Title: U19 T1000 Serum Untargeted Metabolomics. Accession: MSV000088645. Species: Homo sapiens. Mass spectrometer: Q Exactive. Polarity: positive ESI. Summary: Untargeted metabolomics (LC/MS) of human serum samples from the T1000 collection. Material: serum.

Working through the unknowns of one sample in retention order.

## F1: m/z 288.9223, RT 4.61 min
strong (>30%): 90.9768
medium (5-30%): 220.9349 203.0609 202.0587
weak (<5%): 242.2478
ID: Reads as inorganic or metal-containing ion. A better scan would help confirm this. Estimated probability 0.78.

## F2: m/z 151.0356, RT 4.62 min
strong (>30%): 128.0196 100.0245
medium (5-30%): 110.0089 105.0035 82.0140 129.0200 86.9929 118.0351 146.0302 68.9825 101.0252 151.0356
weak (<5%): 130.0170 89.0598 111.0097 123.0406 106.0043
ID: Probably not a sample metabolite as such: magnesium adduct ion, MgC5H7N2O2+. Estimated probability 0.79.

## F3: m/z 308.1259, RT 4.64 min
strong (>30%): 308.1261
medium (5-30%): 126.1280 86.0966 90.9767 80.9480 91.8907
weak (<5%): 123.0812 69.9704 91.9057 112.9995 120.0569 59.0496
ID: The ion is C17H19NNaO3+. Another ion of the same compound would help confirm this.
